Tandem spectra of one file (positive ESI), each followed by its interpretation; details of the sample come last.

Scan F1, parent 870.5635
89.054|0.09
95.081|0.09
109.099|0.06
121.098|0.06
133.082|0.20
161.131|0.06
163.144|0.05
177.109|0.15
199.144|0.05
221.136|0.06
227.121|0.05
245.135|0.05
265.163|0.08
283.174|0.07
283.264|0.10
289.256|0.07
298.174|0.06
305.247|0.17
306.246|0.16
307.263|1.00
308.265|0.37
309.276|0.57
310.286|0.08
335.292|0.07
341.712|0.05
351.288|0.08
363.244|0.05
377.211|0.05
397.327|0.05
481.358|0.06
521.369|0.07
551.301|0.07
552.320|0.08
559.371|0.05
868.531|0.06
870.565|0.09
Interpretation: By mass alone: 163.144 C7H19N2O2+, 161.131 C12H17+. Retention time: 528 s.

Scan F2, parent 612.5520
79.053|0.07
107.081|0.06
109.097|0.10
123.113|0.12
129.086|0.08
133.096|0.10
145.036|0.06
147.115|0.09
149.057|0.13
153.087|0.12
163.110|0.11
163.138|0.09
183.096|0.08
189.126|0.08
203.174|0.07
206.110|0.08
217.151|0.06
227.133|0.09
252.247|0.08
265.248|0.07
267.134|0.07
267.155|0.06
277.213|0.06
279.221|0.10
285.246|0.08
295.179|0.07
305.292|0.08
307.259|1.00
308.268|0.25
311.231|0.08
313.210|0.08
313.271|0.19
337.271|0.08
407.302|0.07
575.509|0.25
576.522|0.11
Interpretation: Best ion formula, uncertain: C37H74NO5+. A better scan would help confirm this. Much of the strong signal is not assigned to this ion. Retention time: 594 s.

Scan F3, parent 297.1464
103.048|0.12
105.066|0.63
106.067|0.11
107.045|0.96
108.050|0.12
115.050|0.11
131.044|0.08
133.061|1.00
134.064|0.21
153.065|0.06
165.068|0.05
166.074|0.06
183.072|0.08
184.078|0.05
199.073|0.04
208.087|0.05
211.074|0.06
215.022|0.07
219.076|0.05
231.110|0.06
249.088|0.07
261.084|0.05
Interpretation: Best ion formula, uncertain: C19H21O3+. Much of the strong signal is not assigned to this ion. Retention time: 273 s.

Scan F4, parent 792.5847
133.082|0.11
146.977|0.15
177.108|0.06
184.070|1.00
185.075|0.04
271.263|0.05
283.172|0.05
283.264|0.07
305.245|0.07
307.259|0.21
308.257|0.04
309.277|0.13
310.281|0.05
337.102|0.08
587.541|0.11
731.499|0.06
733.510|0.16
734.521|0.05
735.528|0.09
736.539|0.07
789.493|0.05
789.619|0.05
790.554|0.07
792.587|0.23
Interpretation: Best ion formula, uncertain: C46H83NO7P+. A better scan would help confirm this. Retention time: 534 s.

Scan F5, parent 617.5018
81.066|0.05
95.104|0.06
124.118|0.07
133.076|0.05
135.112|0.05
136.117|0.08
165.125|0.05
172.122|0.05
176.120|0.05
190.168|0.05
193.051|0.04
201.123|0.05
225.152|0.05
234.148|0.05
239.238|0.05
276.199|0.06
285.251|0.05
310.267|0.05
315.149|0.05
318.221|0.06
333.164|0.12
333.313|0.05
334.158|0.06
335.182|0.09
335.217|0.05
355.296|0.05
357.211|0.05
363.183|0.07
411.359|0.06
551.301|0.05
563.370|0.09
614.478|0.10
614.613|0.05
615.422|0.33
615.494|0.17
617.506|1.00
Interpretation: By mass alone: 135.112 C5H15N2O2+. Retention time: 592 s.

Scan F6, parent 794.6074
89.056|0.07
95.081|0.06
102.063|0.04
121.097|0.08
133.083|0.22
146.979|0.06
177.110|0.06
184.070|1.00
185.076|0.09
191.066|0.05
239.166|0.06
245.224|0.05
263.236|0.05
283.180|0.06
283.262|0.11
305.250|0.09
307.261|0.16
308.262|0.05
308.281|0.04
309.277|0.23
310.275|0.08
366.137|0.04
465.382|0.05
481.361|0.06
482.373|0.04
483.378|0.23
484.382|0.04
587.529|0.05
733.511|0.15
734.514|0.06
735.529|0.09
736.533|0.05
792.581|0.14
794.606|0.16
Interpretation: Best ion formula, uncertain: C46H85NO7P+. A better scan would help confirm this. Retention time: 541 s.

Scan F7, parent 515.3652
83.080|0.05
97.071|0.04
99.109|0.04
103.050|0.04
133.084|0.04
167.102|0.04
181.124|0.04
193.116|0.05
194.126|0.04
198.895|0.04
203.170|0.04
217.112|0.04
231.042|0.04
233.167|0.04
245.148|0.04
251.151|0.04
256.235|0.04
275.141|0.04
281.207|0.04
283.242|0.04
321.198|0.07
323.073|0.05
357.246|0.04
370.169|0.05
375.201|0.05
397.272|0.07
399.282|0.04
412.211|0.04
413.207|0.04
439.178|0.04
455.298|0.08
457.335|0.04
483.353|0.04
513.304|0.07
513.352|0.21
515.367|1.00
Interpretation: By mass alone: 103.050 C3H7N2O2+. Retention time: 481 s.

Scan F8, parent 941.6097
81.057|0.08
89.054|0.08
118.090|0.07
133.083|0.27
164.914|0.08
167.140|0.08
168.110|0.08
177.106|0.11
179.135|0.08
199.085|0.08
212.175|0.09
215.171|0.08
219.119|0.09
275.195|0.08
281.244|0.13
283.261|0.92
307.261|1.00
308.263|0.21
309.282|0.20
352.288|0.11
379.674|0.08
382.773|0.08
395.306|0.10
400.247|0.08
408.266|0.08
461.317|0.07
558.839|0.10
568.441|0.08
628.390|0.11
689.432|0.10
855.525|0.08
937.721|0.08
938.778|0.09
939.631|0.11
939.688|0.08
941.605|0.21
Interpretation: Best ion formula, uncertain: C58H85O10+. This ion alone may not settle the call. Retention time: 569 s.

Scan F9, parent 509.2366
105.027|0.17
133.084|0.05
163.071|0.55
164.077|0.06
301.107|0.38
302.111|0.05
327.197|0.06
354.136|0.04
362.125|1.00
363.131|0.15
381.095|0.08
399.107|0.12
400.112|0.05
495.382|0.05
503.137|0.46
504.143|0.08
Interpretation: Best ion formula, uncertain: C26H37O10+. This spectrum alone may not be enough to confirm it. Much of the strong signal is not assigned to this ion. Retention time: 428 s.

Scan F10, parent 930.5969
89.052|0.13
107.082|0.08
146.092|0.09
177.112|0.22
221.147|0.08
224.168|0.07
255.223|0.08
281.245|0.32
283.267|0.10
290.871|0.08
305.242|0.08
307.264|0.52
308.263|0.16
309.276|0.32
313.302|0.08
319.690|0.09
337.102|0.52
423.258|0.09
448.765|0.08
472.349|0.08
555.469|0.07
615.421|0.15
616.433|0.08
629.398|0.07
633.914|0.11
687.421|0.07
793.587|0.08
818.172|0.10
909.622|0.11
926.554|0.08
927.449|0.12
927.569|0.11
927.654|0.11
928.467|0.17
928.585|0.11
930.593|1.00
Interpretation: No confident match or formula. Retention time: 504 s.

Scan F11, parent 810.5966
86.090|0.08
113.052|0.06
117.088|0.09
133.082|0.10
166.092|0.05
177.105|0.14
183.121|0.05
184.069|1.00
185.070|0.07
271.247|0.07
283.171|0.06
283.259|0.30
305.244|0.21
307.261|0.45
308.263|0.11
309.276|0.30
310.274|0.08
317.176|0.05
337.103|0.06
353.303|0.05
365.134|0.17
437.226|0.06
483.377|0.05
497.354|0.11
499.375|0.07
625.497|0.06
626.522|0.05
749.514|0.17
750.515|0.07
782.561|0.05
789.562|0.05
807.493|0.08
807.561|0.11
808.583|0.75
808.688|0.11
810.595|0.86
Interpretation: The ion is C46H85NO8P+. Retention time: 541 s.

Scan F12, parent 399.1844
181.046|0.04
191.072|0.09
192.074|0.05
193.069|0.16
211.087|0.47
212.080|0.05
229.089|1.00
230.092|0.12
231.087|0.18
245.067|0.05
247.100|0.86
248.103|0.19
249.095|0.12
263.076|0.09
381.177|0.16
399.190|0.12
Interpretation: Ranked ion formulas (unconfirmed): C15H28N4NaO7+ 0.09. Retention time: 235 s.

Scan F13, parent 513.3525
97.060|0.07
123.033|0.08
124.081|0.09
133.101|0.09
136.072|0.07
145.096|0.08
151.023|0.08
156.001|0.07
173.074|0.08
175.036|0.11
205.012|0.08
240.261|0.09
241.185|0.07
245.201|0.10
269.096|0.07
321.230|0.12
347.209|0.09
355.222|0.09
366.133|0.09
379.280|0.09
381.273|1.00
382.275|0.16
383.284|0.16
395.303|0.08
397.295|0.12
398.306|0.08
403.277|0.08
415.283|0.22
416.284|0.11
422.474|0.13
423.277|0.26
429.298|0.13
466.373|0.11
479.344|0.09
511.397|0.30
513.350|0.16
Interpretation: By mass alone: 133.101 C10H13+. Ranked ion formulas (unconfirmed): C27H49N2O7+ 0.12. Retention time: 546 s.

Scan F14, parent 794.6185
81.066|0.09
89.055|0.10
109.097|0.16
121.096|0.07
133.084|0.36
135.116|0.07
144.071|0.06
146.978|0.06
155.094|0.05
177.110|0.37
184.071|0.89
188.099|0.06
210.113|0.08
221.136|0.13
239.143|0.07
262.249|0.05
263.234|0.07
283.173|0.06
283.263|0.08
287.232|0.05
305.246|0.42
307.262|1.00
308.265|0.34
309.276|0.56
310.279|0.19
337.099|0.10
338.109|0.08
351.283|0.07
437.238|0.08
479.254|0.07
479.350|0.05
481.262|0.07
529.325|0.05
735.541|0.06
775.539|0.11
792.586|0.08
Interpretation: By mass alone: 135.116 C10H15+, 121.096 C4H13N2O2+. Retention time: 530 s.

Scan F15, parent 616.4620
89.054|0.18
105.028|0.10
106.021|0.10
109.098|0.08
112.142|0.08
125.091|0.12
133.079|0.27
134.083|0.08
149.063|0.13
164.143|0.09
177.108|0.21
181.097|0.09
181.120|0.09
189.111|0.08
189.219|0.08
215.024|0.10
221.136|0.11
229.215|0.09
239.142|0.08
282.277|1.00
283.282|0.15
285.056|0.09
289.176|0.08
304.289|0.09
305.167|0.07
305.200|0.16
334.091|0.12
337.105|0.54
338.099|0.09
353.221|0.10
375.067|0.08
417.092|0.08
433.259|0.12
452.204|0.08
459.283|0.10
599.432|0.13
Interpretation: Best ion formula, uncertain: C30H66NO11+. This spectrum alone may not be enough to confirm it. Retention time: 386 s.

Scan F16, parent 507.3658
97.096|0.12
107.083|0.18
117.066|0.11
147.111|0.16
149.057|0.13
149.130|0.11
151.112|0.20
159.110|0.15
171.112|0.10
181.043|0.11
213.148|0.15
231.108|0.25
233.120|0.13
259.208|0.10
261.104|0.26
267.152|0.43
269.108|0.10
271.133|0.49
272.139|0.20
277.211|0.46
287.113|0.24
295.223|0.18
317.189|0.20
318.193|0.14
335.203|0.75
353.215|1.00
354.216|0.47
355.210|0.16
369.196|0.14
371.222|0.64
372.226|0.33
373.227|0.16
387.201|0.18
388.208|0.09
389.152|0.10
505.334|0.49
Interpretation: By mass alone: 151.112 C10H15O+, 117.066 C4H9N2O2+. Retention time: 297 s.

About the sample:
Organism: Homo sapiens
Instrument: maXis
Study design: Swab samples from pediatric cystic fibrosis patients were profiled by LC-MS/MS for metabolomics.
Method: maXis LC-MS/MS
Clinical group: pediatric cystic fibrosis
Title: Pediatric CF samples
